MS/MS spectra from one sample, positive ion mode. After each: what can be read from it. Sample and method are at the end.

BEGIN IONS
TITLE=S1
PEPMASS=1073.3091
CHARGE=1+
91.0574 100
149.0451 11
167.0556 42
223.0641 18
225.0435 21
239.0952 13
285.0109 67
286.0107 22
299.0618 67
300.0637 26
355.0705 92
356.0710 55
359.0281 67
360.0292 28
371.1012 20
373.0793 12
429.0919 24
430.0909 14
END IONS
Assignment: Reads as siloxane background ion. RT = 11.1 min

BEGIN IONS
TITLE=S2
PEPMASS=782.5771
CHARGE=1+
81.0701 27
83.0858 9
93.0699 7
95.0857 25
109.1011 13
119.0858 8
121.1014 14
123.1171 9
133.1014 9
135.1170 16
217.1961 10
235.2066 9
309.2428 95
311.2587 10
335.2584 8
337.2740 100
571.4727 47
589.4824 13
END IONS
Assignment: By mass alone: 135.1170 C10H15+, 133.1014 C10H13+, 123.1171 C9H15+, 121.1014 C9H13+, 119.0858 C9H11+, 109.1011 C8H13+, 95.0857 C7H11+, 93.0699 C7H9+, 83.0858 C6H11+, 81.0701 C6H9+. No formula scored well. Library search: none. RT = 11.1 min

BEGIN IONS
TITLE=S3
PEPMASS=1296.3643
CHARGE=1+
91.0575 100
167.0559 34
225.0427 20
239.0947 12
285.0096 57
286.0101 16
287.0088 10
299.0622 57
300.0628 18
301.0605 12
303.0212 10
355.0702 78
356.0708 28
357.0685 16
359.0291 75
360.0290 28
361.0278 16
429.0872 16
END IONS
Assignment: Reads as siloxane background ion. RT = 11.2 min

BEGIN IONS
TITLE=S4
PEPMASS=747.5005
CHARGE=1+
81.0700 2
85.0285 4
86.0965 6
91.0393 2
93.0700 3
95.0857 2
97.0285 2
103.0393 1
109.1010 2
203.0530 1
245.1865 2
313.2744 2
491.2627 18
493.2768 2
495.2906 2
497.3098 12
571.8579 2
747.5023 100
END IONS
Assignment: By mass alone: 109.1010 C8H13+, 103.0393 C4H7O3+, 97.0285 C5H5O2+, 95.0857 C7H11+, 93.0700 C7H9+, 91.0393 C3H7O3+, 86.0965 C5H12N+, 85.0285 C4H5O2+, 81.0700 C6H9+. Often a marker: 86.0965 (leucine or isoleucine immonium); isomers are possible. No formula scored well. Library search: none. RT = 11.2 min

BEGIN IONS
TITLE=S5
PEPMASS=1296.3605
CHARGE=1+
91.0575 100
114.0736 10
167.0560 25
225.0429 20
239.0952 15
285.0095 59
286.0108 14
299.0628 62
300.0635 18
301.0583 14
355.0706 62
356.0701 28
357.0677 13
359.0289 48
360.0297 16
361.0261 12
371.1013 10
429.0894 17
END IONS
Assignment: Reads as siloxane background ion. RT = 11.2 min

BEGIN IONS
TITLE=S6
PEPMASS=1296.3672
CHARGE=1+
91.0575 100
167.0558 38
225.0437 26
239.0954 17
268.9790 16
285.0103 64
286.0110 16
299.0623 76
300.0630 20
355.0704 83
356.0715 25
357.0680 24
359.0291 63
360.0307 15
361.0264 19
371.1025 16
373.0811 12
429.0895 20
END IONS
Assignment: Reads as siloxane background ion. RT = 11.2 min

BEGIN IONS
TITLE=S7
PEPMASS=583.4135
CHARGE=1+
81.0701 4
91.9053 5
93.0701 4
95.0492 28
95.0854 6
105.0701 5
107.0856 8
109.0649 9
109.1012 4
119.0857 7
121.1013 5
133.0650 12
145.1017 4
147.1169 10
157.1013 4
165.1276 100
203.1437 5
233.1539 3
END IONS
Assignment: By mass alone: 165.1276 C11H17O+, 147.1169 C11H15+, 121.1013 C9H13+, 119.0857 C9H11+, 109.0649 C7H9O+, 107.0856 C8H11+, 95.0854 C7H11+, 95.0492 C6H7O+. Candidate ion formulas, none certain: C33H60O6P+ 0.28; C40H55O3+ 0.09. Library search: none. RT = 11.3 min

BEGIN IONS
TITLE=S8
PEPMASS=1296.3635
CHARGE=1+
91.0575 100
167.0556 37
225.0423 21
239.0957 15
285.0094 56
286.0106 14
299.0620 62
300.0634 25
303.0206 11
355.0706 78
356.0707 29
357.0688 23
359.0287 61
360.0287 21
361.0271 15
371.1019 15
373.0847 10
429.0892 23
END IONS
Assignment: Reads as siloxane background ion. RT = 11.3 min

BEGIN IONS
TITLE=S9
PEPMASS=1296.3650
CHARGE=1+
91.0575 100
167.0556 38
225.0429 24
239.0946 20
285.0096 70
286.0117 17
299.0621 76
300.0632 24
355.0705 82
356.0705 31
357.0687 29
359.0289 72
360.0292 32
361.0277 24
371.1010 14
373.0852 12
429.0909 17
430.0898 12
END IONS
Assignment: Reads as siloxane background ion. RT = 11.4 min

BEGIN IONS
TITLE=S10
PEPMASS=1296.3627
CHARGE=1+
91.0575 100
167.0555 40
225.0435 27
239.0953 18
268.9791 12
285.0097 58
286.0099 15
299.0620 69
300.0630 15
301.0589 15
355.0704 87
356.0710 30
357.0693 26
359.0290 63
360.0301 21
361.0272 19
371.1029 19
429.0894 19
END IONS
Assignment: Reads as siloxane background ion. RT = 11.4 min

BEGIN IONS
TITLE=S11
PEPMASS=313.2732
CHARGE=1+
81.0701 10 C6H9+
83.0857 9 C6H11+
85.1014 16 C6H13+
95.0857 19 C7H11+
97.1012 7 C7H13+
109.1017 7 C8H13+
111.8716 5
257.2473 8 C16H33O2+ (loss of C3H4O)
313.2740 100 C19H37O3+ (precursor)
END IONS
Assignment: Likely the lipid MG 16:0 (C19H38O4, [M+H-H2O]+). RT = 11.4 min

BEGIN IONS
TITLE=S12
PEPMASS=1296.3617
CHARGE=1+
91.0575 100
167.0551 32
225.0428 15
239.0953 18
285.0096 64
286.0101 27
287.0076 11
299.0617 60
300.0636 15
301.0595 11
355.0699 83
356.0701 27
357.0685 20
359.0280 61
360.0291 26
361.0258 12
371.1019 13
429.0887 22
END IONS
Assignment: Reads as siloxane background ion. RT = 11.5 min

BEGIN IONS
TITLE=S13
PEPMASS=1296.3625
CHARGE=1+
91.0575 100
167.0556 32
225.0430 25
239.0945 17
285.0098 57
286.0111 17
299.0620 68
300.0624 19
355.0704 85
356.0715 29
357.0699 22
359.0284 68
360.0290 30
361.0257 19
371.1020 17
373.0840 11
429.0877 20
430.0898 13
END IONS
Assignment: Reads as siloxane background ion. RT = 11.5 min

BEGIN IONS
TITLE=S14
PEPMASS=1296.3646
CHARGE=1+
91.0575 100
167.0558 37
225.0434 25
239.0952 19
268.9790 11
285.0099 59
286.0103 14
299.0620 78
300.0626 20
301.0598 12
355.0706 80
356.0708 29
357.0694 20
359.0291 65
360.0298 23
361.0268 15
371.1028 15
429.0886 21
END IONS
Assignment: Reads as siloxane background ion. RT = 11.6 min

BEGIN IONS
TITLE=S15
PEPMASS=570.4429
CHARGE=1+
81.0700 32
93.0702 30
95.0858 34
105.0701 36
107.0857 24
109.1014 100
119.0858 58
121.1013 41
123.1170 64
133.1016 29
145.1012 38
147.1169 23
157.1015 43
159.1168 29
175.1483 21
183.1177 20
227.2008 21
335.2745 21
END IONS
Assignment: By mass alone: 159.1168 C12H15+, 157.1015 C12H13+, 147.1169 C11H15+, 145.1012 C11H13+, 133.1016 C10H13+, 123.1170 C9H15+, 121.1013 C9H13+, 119.0858 C9H11+, 109.1014 C8H13+, 107.0857 C8H11+, 105.0701 C8H9+, 95.0858 C7H11+, 93.0702 C7H9+, 81.0700 C6H9+. Candidate ion formulas, none certain: C38H56N3O+ 0.16. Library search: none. RT = 11.6 min

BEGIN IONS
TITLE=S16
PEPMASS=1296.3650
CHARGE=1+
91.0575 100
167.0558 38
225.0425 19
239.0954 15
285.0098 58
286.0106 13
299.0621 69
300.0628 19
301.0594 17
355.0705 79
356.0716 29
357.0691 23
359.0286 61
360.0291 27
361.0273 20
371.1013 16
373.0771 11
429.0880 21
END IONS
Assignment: Reads as siloxane background ion. RT = 11.7 min

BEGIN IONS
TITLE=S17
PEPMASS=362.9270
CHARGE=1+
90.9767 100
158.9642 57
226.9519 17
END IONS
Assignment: Likely salt cluster ion: C5H5O10Na6+. RT = 11.7 min

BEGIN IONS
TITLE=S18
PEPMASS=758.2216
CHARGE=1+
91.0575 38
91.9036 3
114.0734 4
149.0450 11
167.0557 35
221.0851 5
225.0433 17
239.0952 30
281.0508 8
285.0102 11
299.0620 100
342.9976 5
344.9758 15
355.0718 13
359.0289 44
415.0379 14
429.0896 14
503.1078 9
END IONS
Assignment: Reads as siloxane background ion. RT = 11.7 min

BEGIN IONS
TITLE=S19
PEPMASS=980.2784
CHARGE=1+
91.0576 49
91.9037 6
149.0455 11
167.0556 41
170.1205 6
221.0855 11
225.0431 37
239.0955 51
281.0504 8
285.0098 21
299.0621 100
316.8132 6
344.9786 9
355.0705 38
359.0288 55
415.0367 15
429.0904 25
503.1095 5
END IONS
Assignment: Reads as siloxane background ion. RT = 11.7 min

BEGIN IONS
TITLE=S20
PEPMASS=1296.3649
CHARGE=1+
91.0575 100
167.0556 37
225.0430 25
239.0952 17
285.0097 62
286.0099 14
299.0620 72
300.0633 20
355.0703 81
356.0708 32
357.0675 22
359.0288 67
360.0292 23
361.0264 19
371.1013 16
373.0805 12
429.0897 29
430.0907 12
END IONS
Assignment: Reads as siloxane background ion. RT = 11.8 min

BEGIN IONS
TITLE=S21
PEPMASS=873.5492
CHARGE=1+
155.0930 4 C6H11N4O+
211.2296 4
412.2719 5
462.2103 6
535.2345 100 C32H31N4O4+
554.3378 5 C35H44N3O3+
567.2625 6
594.2465 21 C34H34N4O6+•
595.2567 82 C34H35N4O6+
873.5543 38 C54H73N4O6+ (precursor)
END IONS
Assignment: Likely formula C54H72N4O6 ([M+H]+, ion C54H73N4O6+). Class: Tetrapyrroles and derivatives. RT = 11.8 min.
Ranked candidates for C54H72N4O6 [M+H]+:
- CCC1=C(C)c2cc3[nH]c(cc4nc(c5c6[nH]c(cc1n2)c(C)c6C(=O)C5C(=O)OC)C(CCC(=O)OCC=C(C)CCCC(C)CCCC(C)CCCC(C)C)C4C)c(C)c3C=O 30%
- C=CC1=C(C)C2=NC1=CC1=NC(=CC3=C(C)C4=C(O)C(O)(C(=O)OC)C(=C5NC(=C2)CC5CCC(=O)OCC=C(C)CCCC(C)CCCC(C)CCCC(C)C)C4=N3)C(CC)=C1C 5%
- other 65%

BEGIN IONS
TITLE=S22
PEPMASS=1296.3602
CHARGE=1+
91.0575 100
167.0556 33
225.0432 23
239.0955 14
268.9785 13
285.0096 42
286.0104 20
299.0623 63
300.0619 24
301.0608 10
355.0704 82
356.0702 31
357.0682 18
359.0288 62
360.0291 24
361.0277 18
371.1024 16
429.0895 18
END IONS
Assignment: Reads as siloxane background ion. RT = 11.9 min

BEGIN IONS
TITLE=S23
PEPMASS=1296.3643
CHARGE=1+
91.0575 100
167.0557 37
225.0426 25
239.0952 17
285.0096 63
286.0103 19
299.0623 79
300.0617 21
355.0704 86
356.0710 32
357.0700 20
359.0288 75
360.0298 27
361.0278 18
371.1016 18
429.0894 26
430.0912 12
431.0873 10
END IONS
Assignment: Reads as siloxane background ion. RT = 11.9 min

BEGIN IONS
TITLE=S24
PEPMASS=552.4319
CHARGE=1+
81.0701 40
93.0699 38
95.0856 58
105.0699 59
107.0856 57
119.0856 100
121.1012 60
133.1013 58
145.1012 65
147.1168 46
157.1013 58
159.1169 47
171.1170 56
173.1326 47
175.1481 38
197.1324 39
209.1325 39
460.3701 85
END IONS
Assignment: By mass alone: 173.1326 C13H17+, 171.1170 C13H15+, 159.1169 C12H15+, 157.1013 C12H13+, 147.1168 C11H15+, 145.1012 C11H13+, 133.1013 C10H13+, 121.1012 C9H13+, 119.0856 C9H11+, 107.0856 C8H11+, 105.0699 C8H9+, 95.0856 C7H11+, 93.0699 C7H9+, 81.0701 C6H9+. Candidate ion formulas, none certain: C38H54N3+ 0.18. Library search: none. RT = 12.0 min

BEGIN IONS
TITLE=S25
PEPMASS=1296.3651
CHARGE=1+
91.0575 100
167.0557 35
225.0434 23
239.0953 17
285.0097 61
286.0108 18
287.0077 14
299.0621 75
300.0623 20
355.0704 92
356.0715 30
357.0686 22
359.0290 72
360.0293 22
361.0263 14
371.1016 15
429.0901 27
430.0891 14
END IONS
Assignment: Reads as siloxane background ion. RT = 12.0 min

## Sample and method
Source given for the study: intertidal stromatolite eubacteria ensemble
Mass spectrometer: Q Exactive
Preparation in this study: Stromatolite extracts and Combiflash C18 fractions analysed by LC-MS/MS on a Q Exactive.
Study design: Stromatolite samples from an intertidal pool were profiled by LC-MS/MS for natural products. Four subsamples (flags) were extracted, and one bulk extract was separated into C18 flash chromatography fractions.
Run details: flag: 1; setting: intertidal pool; material: stromatolite
Study: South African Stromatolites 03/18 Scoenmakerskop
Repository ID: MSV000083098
